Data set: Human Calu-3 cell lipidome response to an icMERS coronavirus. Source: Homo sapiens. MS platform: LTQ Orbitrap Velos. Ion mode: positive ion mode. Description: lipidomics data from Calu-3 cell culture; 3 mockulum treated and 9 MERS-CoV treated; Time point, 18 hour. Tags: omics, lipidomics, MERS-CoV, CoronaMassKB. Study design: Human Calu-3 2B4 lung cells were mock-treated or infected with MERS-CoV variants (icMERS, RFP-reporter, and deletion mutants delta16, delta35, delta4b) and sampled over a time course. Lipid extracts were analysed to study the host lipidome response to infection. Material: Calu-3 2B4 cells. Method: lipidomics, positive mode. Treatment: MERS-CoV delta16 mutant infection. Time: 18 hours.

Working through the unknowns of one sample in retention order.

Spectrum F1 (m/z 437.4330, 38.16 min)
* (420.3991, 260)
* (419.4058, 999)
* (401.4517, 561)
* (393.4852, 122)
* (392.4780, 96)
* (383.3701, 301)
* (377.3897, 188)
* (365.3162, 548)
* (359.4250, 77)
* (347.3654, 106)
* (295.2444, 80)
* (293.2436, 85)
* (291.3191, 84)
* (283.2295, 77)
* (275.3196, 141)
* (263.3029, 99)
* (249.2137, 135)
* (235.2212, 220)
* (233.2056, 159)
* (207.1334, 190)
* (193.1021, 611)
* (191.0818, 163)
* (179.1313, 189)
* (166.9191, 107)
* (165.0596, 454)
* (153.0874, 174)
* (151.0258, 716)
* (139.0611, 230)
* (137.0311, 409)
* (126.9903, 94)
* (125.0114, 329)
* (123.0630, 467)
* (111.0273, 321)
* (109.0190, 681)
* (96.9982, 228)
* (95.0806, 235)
Ion formula C29H57O2+; adduct and structure open. This scan alone may not settle the call. Some main peaks are unassigned, so the spectrum may be mixed.

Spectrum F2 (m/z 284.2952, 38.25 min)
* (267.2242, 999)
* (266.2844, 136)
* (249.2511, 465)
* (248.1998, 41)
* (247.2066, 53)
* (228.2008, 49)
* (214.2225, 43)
Ion formula probably C18H38NO+. This scan alone may not settle the call. Some main peaks are unassigned, so the spectrum may be mixed.

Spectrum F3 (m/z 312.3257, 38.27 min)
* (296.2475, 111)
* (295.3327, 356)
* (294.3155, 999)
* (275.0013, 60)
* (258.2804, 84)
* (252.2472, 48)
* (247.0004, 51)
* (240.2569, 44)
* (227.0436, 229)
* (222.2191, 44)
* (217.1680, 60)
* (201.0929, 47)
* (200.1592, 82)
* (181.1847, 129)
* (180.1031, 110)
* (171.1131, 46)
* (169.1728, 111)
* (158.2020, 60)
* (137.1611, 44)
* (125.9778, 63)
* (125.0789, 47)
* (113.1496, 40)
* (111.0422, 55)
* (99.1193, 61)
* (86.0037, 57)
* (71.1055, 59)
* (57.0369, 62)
Ion formula C20H42NO+; adduct and structure open. Some main peaks are unassigned, so the spectrum may be mixed.

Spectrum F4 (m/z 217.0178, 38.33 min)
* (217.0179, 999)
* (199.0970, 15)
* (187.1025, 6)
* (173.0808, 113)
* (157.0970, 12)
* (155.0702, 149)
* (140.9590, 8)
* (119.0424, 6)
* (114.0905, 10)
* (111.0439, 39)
Small ions: 111.0439 C6H7O2+.

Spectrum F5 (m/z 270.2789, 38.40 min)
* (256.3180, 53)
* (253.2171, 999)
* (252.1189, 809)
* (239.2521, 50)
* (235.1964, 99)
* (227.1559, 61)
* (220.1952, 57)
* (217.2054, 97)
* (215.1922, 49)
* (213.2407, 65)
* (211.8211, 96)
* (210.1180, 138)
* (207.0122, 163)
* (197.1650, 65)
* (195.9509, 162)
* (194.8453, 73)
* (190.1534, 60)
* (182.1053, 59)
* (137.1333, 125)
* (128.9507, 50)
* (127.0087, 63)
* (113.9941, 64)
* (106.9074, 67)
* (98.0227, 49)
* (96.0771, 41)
Ion formula C17H36NO+; adduct and structure open. This scan alone may not settle the call. Some main peaks are unassigned, so the spectrum may be mixed.

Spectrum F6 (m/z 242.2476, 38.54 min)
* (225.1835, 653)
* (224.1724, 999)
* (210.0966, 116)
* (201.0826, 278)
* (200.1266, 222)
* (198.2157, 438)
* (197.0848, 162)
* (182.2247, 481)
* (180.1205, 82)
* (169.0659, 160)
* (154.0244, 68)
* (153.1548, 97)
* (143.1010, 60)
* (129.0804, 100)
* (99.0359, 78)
Ion formula probably C15H32NO+. This scan alone may not settle the call. Some main peaks are unassigned, so the spectrum may be mixed.

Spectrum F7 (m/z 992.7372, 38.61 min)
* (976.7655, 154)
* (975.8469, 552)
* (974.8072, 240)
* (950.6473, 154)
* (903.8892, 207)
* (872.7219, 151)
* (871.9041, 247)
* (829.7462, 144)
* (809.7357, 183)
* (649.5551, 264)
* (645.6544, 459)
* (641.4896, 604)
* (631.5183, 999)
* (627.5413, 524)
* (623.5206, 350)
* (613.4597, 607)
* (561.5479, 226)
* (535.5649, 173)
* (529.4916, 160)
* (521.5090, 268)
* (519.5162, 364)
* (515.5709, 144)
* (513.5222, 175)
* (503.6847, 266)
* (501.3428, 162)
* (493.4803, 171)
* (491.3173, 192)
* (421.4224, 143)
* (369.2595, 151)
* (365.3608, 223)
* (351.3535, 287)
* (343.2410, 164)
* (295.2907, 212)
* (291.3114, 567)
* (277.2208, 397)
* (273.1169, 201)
Ion formula probably C57H102NO12+.

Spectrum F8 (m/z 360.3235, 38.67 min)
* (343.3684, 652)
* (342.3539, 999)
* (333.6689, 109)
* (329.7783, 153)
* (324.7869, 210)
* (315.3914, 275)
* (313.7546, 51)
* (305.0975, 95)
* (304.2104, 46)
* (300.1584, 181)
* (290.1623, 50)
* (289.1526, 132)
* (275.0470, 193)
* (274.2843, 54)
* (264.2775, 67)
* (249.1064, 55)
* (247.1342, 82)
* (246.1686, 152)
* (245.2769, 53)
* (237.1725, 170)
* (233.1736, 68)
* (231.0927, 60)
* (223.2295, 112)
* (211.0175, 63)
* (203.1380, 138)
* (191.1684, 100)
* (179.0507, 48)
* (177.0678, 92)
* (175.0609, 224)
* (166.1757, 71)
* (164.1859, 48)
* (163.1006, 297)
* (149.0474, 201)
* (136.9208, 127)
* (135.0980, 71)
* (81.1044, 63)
Ion formula C22H43NNaO+; adduct and structure open. This ion alone may not settle the call. Some main peaks are unassigned, so the spectrum may be mixed.

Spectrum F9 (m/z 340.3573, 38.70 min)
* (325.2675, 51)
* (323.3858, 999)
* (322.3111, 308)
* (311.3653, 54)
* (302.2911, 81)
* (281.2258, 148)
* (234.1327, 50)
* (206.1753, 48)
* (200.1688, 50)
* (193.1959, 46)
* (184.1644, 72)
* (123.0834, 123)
Ion formula probably C22H46NO+. This scan alone may not settle the call. Some main peaks are unassigned, so the spectrum may be mixed.

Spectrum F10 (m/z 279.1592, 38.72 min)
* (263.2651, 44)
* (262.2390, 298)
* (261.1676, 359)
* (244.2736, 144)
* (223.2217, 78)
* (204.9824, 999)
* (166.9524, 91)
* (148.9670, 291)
Ion formula probably C16H23O4+. This scan alone may not settle the call. Some main peaks are unassigned, so the spectrum may be mixed.

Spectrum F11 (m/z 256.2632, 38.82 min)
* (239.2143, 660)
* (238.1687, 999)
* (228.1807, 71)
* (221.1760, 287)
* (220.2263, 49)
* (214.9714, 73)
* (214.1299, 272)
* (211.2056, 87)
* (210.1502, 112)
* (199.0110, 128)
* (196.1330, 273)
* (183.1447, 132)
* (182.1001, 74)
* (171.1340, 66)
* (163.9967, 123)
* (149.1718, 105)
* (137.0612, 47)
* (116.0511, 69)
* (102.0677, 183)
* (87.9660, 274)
Ion formula probably C16H34NO+. Some main peaks are unassigned, so the spectrum may be mixed.

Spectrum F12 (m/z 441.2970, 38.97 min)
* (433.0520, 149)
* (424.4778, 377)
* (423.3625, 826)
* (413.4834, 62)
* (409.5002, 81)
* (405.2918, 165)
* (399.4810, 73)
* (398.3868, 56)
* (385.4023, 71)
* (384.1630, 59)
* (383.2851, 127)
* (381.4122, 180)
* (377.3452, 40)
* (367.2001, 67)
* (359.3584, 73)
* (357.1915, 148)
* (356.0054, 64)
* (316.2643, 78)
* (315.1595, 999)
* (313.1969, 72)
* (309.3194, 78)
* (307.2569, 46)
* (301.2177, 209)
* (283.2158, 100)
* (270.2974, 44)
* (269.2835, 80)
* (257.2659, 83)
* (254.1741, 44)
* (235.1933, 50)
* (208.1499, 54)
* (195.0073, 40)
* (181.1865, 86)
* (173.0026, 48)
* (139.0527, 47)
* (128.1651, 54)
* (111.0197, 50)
Ion formula probably C26H42NaO4+.

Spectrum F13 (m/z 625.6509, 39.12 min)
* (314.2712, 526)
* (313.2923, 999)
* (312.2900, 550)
Ion formula probably C40H83N2O2+. The selected precursor is its M+2 isotope peak.

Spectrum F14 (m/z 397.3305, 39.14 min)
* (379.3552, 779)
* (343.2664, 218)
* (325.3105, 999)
Ion formula probably C24H45O4+. This scan alone may not settle the call. Confidence 0.82.
Peak assignments: 325.3105 C21H41O2+

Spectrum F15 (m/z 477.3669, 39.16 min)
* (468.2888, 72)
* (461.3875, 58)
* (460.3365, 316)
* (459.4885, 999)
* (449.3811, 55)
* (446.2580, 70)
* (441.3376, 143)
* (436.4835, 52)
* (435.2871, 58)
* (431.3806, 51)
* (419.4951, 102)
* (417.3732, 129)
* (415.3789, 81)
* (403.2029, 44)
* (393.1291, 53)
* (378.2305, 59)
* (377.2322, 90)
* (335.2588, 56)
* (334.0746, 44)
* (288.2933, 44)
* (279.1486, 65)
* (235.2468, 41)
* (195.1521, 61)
Ion formula probably C28H49N2O4+. This scan alone may not settle the call. Some main peaks are unassigned, so the spectrum may be mixed.

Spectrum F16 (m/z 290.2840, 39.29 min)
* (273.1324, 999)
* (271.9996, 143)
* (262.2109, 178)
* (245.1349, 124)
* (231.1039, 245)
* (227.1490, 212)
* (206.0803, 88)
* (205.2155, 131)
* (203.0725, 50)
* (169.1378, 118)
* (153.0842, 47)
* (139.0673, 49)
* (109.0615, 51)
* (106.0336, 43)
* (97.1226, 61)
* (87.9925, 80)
Ion formula probably C20H36N+. This scan alone may not settle the call. Some main peaks are unassigned, so the spectrum may be mixed.
